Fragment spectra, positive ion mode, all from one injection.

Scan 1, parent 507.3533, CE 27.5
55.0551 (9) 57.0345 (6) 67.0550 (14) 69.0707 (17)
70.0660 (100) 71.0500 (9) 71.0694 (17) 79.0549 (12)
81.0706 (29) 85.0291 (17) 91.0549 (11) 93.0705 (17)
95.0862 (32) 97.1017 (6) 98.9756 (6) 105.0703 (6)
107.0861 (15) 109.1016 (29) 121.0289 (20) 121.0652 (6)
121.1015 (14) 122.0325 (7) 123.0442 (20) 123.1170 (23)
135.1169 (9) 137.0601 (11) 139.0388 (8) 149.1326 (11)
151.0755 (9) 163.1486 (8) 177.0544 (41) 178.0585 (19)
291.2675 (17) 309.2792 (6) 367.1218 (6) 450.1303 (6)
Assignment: By mass alone: 163.1486 C12H19+, 149.1326 C11H17+, 139.0388 C7H7O3+, 137.0601 C8H9O2+, 135.1169 C10H15+, 123.1170 C9H15+, 123.0442 C7H7O2+, 121.1015 C9H13+, 121.0652 C8H9O+, 109.1016 C8H13+, 107.0861 C8H11+, 105.0703 C8H9+, 97.1017 C7H13+, 95.0862 C7H11+, 93.0705 C7H9+, 91.0549 C7H7+, 85.0291 C4H5O2+.

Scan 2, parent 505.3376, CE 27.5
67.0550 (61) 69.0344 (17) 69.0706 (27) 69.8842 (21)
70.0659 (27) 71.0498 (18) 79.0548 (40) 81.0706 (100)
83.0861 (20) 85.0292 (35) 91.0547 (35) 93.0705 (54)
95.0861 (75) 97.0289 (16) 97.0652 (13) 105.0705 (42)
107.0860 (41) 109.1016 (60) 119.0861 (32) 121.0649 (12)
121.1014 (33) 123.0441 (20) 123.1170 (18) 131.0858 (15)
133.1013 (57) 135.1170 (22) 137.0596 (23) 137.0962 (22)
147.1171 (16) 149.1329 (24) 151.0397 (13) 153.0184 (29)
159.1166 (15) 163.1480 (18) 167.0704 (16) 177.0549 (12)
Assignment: By mass alone: 163.1480 C12H19+, 159.1166 C12H15+, 149.1329 C11H17+, 147.1171 C11H15+, 137.0962 C9H13O+, 135.1170 C10H15+, 133.1013 C10H13+, 131.0858 C10H11+, 123.1170 C9H15+, 123.0441 C7H7O2+, 121.1014 C9H13+, 121.0649 C8H9O+, 119.0861 C9H11+, 109.1016 C8H13+, 107.0860 C8H11+, 105.0705 C8H9+, 97.0652 C6H9O+, 97.0289 C5H5O2+, 95.0861 C7H11+, 93.0705 C7H9+, 91.0547 C7H7+, 83.0861 C6H11+, 79.0548 C6H7+, 71.0498 C4H7O+.

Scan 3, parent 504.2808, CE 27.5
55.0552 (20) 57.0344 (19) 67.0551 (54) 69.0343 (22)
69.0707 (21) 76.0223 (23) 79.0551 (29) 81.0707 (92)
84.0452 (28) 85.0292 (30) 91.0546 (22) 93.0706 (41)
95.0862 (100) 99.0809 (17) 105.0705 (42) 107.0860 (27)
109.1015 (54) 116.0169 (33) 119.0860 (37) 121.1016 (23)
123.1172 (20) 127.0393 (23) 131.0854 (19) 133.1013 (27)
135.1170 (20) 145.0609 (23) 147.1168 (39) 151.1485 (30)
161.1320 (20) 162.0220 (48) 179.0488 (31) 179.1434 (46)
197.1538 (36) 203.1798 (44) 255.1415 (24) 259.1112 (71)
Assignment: Best ion formula, uncertain: C24H42NO10+. Confidence 0.59.
Assigned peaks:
- m/z 55.0552 C4H7+
- m/z 57.0344 C3H5O+
- m/z 67.0551 C5H7+
- m/z 69.0343 C4H5O+
- m/z 69.0707 C5H9+
- m/z 79.0551 C6H7+
- m/z 81.0707 C6H9+
- m/z 84.0452 C4H6NO+
- m/z 85.0292 C4H5O2+
- m/z 91.0546 C7H7+
- m/z 93.0706 C7H9+
- m/z 95.0862 C7H11+
- m/z 99.0809 C6H11O+
- m/z 105.0705 C8H9+
- m/z 107.0860 C8H11+
- m/z 109.1015 C8H13+
- m/z 119.0860 C9H11+
- m/z 121.1016 C9H13+
- m/z 123.1172 C9H15+
- m/z 127.0393 C6H7O3+
- m/z 131.0854 C10H11+
- m/z 133.1013 C10H13+
- m/z 135.1170 C10H15+
- m/z 147.1168 C11H15+
- m/z 151.1485 C11H19+
- m/z 161.1320 C12H17+
- m/z 179.0488 C13H7O+
- m/z 179.1434 C12H19O+
- m/z 197.1538 C12H21O2+
- m/z 203.1798 C15H23+
- m/z 259.1112 C19H15O+

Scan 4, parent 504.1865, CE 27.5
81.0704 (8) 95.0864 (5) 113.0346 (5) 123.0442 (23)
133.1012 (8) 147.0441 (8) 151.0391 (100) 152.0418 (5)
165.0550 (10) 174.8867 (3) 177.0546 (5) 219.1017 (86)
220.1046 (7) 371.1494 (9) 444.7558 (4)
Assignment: By mass alone: 133.1012 C10H13+, 123.0442 C7H7O2+, 81.0704 C6H9+.

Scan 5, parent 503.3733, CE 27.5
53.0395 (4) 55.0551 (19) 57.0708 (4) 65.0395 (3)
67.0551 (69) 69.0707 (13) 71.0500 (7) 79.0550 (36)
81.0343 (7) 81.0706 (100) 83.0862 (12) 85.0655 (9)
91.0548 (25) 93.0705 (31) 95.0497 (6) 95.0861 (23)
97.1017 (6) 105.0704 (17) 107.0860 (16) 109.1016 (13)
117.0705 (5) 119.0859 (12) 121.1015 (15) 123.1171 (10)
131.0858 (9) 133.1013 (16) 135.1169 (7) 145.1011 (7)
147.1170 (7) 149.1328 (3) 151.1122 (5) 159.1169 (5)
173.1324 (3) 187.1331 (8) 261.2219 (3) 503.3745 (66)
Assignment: Best ion formula, uncertain: C31H51O5+. Confidence 0.77.
Assigned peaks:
- m/z 53.0395 C4H5+
- m/z 55.0551 C4H7+
- m/z 57.0708 C4H9+
- m/z 67.0551 C5H7+
- m/z 69.0707 C5H9+
- m/z 71.0500 C4H7O+
- m/z 79.0550 C6H7+
- m/z 81.0343 C5H5O+
- m/z 81.0706 C6H9+
- m/z 83.0862 C6H11+
- m/z 85.0655 C5H9O+
- m/z 91.0548 C7H7+
- m/z 93.0705 C7H9+
- m/z 95.0497 C6H7O+
- m/z 95.0861 C7H11+
- m/z 97.1017 C7H13+
- m/z 105.0704 C8H9+
- m/z 107.0860 C8H11+
- m/z 109.1016 C8H13+
- m/z 117.0705 C9H9+
- m/z 119.0859 C9H11+
- m/z 121.1015 C9H13+
- m/z 123.1171 C9H15+
- m/z 131.0858 C10H11+
- m/z 133.1013 C10H13+
- m/z 135.1169 C10H15+
- m/z 145.1011 C11H13+
- m/z 147.1170 C11H15+
- m/z 151.1122 C10H15O+
- m/z 159.1169 C12H15+
- m/z 187.1331 C10H19O3+
- m/z 503.3745 C31H51O5+ (precursor)

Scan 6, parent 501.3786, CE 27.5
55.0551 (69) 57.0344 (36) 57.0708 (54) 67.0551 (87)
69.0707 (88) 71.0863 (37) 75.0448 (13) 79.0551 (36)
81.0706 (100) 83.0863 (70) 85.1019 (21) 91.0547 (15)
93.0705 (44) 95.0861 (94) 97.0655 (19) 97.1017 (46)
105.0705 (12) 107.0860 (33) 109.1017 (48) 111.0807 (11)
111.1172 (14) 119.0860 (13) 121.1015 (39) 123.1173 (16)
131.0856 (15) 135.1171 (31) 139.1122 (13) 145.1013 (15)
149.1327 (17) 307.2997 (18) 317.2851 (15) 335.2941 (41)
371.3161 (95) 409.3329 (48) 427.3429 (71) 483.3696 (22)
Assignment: Mass differences fit H2O to 483.3696. By mass alone: 149.1327 C11H17+, 145.1013 C11H13+, 139.1122 C9H15O+, 135.1171 C10H15+, 131.0856 C10H11+, 123.1173 C9H15+, 121.1015 C9H13+, 119.0860 C9H11+, 111.1172 C8H15+, 111.0807 C7H11O+, 109.1017 C8H13+, 107.0860 C8H11+, 105.0705 C8H9+, 97.1017 C7H13+, 97.0655 C6H9O+, 95.0861 C7H11+, 93.0705 C7H9+, 91.0547 C7H7+.

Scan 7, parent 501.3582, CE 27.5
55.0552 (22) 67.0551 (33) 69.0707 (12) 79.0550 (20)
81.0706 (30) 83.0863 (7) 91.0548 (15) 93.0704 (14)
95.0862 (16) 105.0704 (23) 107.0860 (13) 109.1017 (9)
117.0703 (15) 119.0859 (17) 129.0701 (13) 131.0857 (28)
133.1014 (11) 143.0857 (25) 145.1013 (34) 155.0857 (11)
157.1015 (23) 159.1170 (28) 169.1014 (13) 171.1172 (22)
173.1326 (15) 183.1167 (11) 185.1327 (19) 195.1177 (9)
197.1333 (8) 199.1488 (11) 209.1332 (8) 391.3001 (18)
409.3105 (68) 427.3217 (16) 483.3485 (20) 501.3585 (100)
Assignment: Best ion formula, uncertain: C31H49O5+.
Assigned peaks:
- m/z 55.0552 C4H7+
- m/z 67.0551 C5H7+
- m/z 69.0707 C5H9+
- m/z 79.0550 C6H7+
- m/z 81.0706 C6H9+
- m/z 83.0863 C6H11+
- m/z 91.0548 C7H7+
- m/z 93.0704 C7H9+
- m/z 95.0862 C7H11+
- m/z 105.0704 C8H9+
- m/z 107.0860 C8H11+
- m/z 109.1017 C8H13+
- m/z 117.0703 C9H9+
- m/z 119.0859 C9H11+
- m/z 129.0701 C10H9+
- m/z 131.0857 C10H11+
- m/z 133.1014 C10H13+
- m/z 143.0857 C11H11+
- m/z 145.1013 C11H13+
- m/z 155.0857 C12H11+
- m/z 157.1015 C12H13+
- m/z 159.1170 C12H15+
- m/z 169.1014 C13H13+
- m/z 171.1172 C13H15+
- m/z 173.1326 C13H17+
- m/z 183.1167 C14H15+
- m/z 185.1327 C14H17+
- m/z 195.1177 C15H15+
- m/z 197.1333 C15H17+
- m/z 199.1488 C15H19+
- m/z 209.1332 C16H17+
- m/z 391.3001 C28H39O+
- m/z 409.3105 C28H41O2+ loss of C3H8O3
- m/z 427.3217 C28H43O3+ loss of C3H6O2
- m/z 483.3485 C31H47O4+ loss of H2O
- m/z 501.3585 C31H49O5+ (precursor)

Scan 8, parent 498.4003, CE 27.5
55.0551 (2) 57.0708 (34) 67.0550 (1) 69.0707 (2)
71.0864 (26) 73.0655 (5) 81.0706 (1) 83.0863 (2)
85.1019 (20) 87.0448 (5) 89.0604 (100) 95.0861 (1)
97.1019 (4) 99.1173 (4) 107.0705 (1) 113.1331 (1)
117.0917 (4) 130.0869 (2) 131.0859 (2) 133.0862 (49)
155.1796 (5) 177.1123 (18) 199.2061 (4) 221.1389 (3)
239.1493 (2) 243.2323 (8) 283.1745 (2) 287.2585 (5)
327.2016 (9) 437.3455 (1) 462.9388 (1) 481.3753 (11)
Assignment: Tentatively CCCCCCCCCCCOCCOCCOCCOCCOCCOCCOCCO or a related isomer (C25H52O8, [M+NH4]+). Confidence 0.52.
Candidates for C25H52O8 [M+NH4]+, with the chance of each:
- CCCCCCCCCCOCC(C)OCCOCCOCCOCCOCCOCCO 0.30
- CCCCCCCCCCCOCCOCCOCCOCCOCCOCCOCCO 0.12
- something else 0.58
Assigned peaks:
- m/z 57.0708 C4H9+
- m/z 71.0864 C5H11+
- m/z 73.0655 C4H9O+
- m/z 85.1019 C6H13+
- m/z 87.0448 C4H7O2+
- m/z 89.0604 C4H9O2+
- m/z 99.1173 C7H15+
- m/z 133.0862 C6H13O3+
- m/z 155.1796 C11H23+
- m/z 177.1123 C8H17O4+
- m/z 243.2323 C15H31O2+
- m/z 327.2016 C14H31O8+
- m/z 481.3753 C25H53O8+ loss of NH3

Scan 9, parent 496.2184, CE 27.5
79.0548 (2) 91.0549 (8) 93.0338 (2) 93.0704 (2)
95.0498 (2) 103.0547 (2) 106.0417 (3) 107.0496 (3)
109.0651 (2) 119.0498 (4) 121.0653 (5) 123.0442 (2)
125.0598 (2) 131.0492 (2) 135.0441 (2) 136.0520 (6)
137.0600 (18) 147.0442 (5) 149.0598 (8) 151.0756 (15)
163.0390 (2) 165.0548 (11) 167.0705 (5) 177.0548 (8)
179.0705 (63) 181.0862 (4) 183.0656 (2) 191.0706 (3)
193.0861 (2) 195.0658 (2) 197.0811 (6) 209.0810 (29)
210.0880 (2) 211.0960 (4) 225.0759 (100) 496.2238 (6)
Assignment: C24H34NO10+; most likely C24H30O10 as [M+NH4]+. No structure assigned. Confidence 0.89.
Assigned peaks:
- m/z 91.0549 C7H7+
- m/z 121.0653 C8H9O+
- m/z 137.0600 C8H9O2+
- m/z 147.0442 C9H7O2+
- m/z 149.0598 C9H9O2+
- m/z 151.0756 C9H11O2+
- m/z 165.0548 C9H9O3+
- m/z 167.0705 C9H11O3+
- m/z 177.0548 C10H9O3+
- m/z 179.0705 C10H11O3+
- m/z 197.0811 C10H13O4+
- m/z 209.0810 C11H13O4+
- m/z 211.0960 C11H15O4+
- m/z 225.0759 C11H13O5+
- m/z 496.2238 C24H34NO10+ (precursor)

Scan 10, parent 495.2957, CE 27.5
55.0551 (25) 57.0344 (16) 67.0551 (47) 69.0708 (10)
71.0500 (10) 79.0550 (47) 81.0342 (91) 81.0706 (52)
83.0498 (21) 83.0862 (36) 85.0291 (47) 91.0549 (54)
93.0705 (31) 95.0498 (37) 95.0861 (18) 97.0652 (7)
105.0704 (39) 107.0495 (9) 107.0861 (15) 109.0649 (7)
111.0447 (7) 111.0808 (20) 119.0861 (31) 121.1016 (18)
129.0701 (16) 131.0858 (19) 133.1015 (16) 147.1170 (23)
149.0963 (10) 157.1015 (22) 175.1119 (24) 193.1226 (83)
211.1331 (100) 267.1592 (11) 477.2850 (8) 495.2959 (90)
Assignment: Best ion formula, uncertain: C27H43O8+. Confidence 0.83.
Assigned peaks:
- m/z 55.0551 C4H7+
- m/z 57.0344 C3H5O+
- m/z 67.0551 C5H7+
- m/z 69.0708 C5H9+
- m/z 71.0500 C4H7O+
- m/z 79.0550 C6H7+
- m/z 81.0342 C5H5O+
- m/z 81.0706 C6H9+
- m/z 83.0498 C5H7O+
- m/z 83.0862 C6H11+
- m/z 85.0291 C4H5O2+
- m/z 91.0549 C7H7+
- m/z 93.0705 C7H9+
- m/z 95.0498 C6H7O+
- m/z 95.0861 C7H11+
- m/z 97.0652 C6H9O+
- m/z 105.0704 C8H9+
- m/z 107.0495 C7H7O+
- m/z 107.0861 C8H11+
- m/z 109.0649 C7H9O+
- m/z 111.0447 C6H7O2+
- m/z 111.0808 C7H11O+
- m/z 119.0861 C9H11+
- m/z 121.1016 C9H13+
- m/z 129.0701 C10H9+
- m/z 131.0858 C10H11+
- m/z 133.1015 C10H13+
- m/z 147.1170 C11H15+
- m/z 149.0963 C10H13O+
- m/z 157.1015 C12H13+
- m/z 175.1119 C12H15O+
- m/z 193.1226 C12H17O2+
- m/z 211.1331 C12H19O3+
- m/z 267.1592 C15H23O4+
- m/z 477.2850 C27H41O7+ loss of H2O
- m/z 495.2959 C27H43O8+ (precursor)

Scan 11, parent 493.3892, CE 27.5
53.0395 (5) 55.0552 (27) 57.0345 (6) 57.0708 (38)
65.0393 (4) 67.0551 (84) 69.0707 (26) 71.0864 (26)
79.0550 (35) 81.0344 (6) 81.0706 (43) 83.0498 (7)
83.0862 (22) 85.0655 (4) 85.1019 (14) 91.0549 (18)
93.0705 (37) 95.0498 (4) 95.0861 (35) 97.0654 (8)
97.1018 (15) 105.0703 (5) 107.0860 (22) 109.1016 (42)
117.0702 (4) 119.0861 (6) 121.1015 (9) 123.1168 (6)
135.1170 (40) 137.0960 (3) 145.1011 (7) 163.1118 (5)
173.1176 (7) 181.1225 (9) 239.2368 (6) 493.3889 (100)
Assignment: Best ion formula, uncertain: C30H53O5+.
Assigned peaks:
- m/z 53.0395 C4H5+
- m/z 55.0552 C4H7+
- m/z 57.0345 C3H5O+
- m/z 57.0708 C4H9+
- m/z 65.0393 C5H5+
- m/z 67.0551 C5H7+
- m/z 69.0707 C5H9+
- m/z 71.0864 C5H11+
- m/z 79.0550 C6H7+
- m/z 81.0344 C5H5O+
- m/z 81.0706 C6H9+
- m/z 83.0498 C5H7O+
- m/z 83.0862 C6H11+
- m/z 85.0655 C5H9O+
- m/z 85.1019 C6H13+
- m/z 91.0549 C7H7+
- m/z 93.0705 C7H9+
- m/z 95.0498 C6H7O+
- m/z 95.0861 C7H11+
- m/z 97.0654 C6H9O+
- m/z 97.1018 C7H13+
- m/z 105.0703 C8H9+
- m/z 107.0860 C8H11+
- m/z 109.1016 C8H13+
- m/z 117.0702 C9H9+
- m/z 119.0861 C9H11+
- m/z 121.1015 C9H13+
- m/z 123.1168 C9H15+
- m/z 135.1170 C10H15+
- m/z 145.1011 C11H13+
- m/z 163.1118 C11H15O+
- m/z 173.1176 C9H17O3+
- m/z 181.1225 C11H17O2+
- m/z 239.2368 C16H31O+
- m/z 493.3889 C30H53O5+ (precursor)

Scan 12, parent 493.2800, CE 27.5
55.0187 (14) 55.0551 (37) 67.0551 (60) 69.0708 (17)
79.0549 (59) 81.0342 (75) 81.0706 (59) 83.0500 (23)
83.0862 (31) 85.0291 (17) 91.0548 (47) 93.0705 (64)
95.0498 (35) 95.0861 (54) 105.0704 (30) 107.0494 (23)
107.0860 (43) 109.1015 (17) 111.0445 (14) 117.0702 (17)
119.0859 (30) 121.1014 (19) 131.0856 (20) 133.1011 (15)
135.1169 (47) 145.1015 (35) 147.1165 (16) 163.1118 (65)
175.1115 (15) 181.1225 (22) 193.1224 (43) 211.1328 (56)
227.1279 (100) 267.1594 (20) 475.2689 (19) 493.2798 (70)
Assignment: Best ion formula, uncertain: C27H41O8+. Confidence 0.81.
Assigned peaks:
- m/z 55.0187 C3H3O+
- m/z 55.0551 C4H7+
- m/z 67.0551 C5H7+
- m/z 69.0708 C5H9+
- m/z 79.0549 C6H7+
- m/z 81.0342 C5H5O+
- m/z 81.0706 C6H9+
- m/z 83.0500 C5H7O+
- m/z 83.0862 C6H11+
- m/z 85.0291 C4H5O2+
- m/z 91.0548 C7H7+
- m/z 93.0705 C7H9+
- m/z 95.0498 C6H7O+
- m/z 95.0861 C7H11+
- m/z 105.0704 C8H9+
- m/z 107.0494 C7H7O+
- m/z 107.0860 C8H11+
- m/z 109.1015 C8H13+
- m/z 111.0445 C6H7O2+
- m/z 117.0702 C9H9+
- m/z 119.0859 C9H11+
- m/z 121.1014 C9H13+
- m/z 131.0856 C10H11+
- m/z 133.1011 C10H13+
- m/z 135.1169 C10H15+
- m/z 145.1015 C11H13+
- m/z 147.1165 C11H15+
- m/z 163.1118 C11H15O+
- m/z 175.1115 C12H15O+
- m/z 181.1225 C11H17O2+
- m/z 193.1224 C12H17O2+
- m/z 211.1328 C12H19O3+
- m/z 227.1279 C12H19O4+
- m/z 267.1594 C15H23O4+
- m/z 475.2689 C27H39O7+ loss of H2O
- m/z 493.2798 C27H41O8+ (precursor)

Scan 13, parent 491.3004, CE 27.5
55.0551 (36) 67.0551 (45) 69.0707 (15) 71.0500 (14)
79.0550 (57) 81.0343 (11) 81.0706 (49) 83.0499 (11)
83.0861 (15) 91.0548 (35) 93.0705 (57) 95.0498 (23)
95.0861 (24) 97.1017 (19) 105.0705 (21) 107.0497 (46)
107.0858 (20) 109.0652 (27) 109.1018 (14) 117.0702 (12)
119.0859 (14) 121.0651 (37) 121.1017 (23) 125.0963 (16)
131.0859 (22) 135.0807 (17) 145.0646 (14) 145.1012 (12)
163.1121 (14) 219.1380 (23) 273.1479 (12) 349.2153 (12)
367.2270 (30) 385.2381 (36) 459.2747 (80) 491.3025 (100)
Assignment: Best ion formula, uncertain: C28H43O7+. Confidence 0.56.
Assigned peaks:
- m/z 55.0551 C4H7+
- m/z 67.0551 C5H7+
- m/z 69.0707 C5H9+
- m/z 71.0500 C4H7O+
- m/z 79.0550 C6H7+
- m/z 81.0343 C5H5O+
- m/z 81.0706 C6H9+
- m/z 83.0499 C5H7O+
- m/z 83.0861 C6H11+
- m/z 91.0548 C7H7+
- m/z 93.0705 C7H9+
- m/z 95.0498 C6H7O+
- m/z 95.0861 C7H11+
- m/z 97.1017 C7H13+
- m/z 105.0705 C8H9+
- m/z 107.0497 C7H7O+
- m/z 107.0858 C8H11+
- m/z 109.0652 C7H9O+
- m/z 109.1018 C8H13+
- m/z 117.0702 C9H9+
- m/z 119.0859 C9H11+
- m/z 121.0651 C8H9O+
- m/z 121.1017 C9H13+
- m/z 125.0963 C8H13O+
- m/z 131.0859 C10H11+
- m/z 135.0807 C9H11O+
- m/z 145.0646 C10H9O+
- m/z 145.1012 C11H13+
- m/z 163.1121 C11H15O+
- m/z 219.1380 C14H19O2+
- m/z 385.2381 C24H33O4+
- m/z 459.2747 C27H39O6+ loss of CH4O
- m/z 491.3025 C28H43O7+ (precursor)

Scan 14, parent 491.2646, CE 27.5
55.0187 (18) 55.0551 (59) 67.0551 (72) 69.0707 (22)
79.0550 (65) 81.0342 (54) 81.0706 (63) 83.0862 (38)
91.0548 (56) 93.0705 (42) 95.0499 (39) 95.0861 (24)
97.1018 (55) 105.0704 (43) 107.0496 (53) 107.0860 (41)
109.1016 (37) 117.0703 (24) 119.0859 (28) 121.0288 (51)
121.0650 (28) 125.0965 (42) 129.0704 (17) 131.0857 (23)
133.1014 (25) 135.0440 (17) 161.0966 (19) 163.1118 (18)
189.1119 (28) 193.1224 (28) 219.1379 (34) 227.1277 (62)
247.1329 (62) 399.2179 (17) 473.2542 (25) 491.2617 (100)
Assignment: Mass differences fit H2O to 473.2542. By mass alone: 163.1118 C11H15O+, 133.1014 C10H13+, 131.0857 C10H11+, 129.0704 C10H9+, 125.0965 C8H13O+, 121.0650 C8H9O+, 119.0859 C9H11+, 117.0703 C9H9+, 109.1016 C8H13+, 107.0860 C8H11+, 107.0496 C7H7O+, 105.0704 C8H9+, 97.1018 C7H13+, 95.0861 C7H11+, 93.0705 C7H9+, 91.0548 C7H7+.

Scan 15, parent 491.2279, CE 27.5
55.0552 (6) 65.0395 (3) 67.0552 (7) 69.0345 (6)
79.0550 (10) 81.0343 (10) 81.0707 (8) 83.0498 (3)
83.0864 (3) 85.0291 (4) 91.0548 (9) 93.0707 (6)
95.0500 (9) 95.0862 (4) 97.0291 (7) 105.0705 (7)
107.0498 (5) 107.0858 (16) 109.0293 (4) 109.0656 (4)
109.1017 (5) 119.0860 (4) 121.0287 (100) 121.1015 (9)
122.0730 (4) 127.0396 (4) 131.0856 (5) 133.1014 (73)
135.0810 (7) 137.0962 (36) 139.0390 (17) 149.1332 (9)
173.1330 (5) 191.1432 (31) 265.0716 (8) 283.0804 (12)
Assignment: C26H35O9+; most likely C26H34O9 as [M+H]+. No structure assigned. Confidence 0.82.
Candidates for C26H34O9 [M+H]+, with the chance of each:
- CC1=CC(=O)CC(C)(C)C1C=CC(C)OC1OC(COC(=O)c2ccc(O)cc2)C(O)C(O)C1O (in silico) 0.15
- something else 0.85
Assigned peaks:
- m/z 55.0552 C4H7+
- m/z 67.0552 C5H7+
- m/z 69.0345 C4H5O+
- m/z 79.0550 C6H7+
- m/z 81.0343 C5H5O+
- m/z 81.0707 C6H9+
- m/z 85.0291 C4H5O2+
- m/z 91.0548 C7H7+
- m/z 93.0707 C7H9+
- m/z 95.0500 C6H7O+
- m/z 95.0862 C7H11+
- m/z 97.0291 C5H5O2+
- m/z 105.0705 C8H9+
- m/z 107.0498 C7H7O+
- m/z 107.0858 C8H11+
- m/z 109.0656 C7H9O+
- m/z 109.1017 C8H13+
- m/z 119.0860 C9H11+
- m/z 121.0287 C7H5O2+
- m/z 121.1015 C9H13+
- m/z 131.0856 C10H11+
- m/z 133.1014 C10H13+
- m/z 135.0810 C9H11O+
- m/z 137.0962 C9H13O+
- m/z 139.0390 C7H7O3+
- m/z 149.1332 C11H17+
- m/z 173.1330 C13H17+
- m/z 191.1432 C13H19O+
- m/z 265.0716 C13H13O6+

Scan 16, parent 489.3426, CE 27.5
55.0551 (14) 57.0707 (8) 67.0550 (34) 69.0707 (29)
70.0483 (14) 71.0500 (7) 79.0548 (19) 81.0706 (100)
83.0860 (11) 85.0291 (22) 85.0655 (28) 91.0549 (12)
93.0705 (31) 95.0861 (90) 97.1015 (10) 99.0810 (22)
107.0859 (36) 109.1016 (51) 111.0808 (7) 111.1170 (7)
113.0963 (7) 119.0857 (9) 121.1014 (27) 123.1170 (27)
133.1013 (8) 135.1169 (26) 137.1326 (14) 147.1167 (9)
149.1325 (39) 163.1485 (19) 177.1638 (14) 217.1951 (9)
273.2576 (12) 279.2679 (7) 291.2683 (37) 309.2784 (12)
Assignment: C26H49O8+; most likely C26H48O8 as [M+H]+. No structure assigned. Confidence 0.76.
Assigned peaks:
- m/z 55.0551 C4H7+
- m/z 57.0707 C4H9+
- m/z 67.0550 C5H7+
- m/z 69.0707 C5H9+
- m/z 71.0500 C4H7O+
- m/z 79.0548 C6H7+
- m/z 81.0706 C6H9+
- m/z 83.0860 C6H11+
- m/z 85.0291 C4H5O2+
- m/z 85.0655 C5H9O+
- m/z 91.0549 C7H7+
- m/z 93.0705 C7H9+
- m/z 95.0861 C7H11+
- m/z 97.1015 C7H13+
- m/z 99.0810 C6H11O+
- m/z 107.0859 C8H11+
- m/z 109.1016 C8H13+
- m/z 111.0808 C7H11O+
- m/z 111.1170 C8H15+
- m/z 113.0963 C7H13O+
- m/z 119.0857 C9H11+
- m/z 121.1014 C9H13+
- m/z 123.1170 C9H15+
- m/z 133.1013 C10H13+
- m/z 135.1169 C10H15+
- m/z 137.1326 C10H17+
- m/z 147.1167 C11H15+
- m/z 149.1325 C11H17+
- m/z 163.1485 C12H19+
- m/z 177.1638 C13H21+
- m/z 217.1951 C16H25+
- m/z 279.2679 C19H35O+
- m/z 291.2683 C20H35O+
- m/z 309.2784 C20H37O2+

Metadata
Source given for the study: Saraca dives
Acquired on: Q Exactive
Data set: Reference metabolome of Saraca dives, several tissues, redundant spectra removed
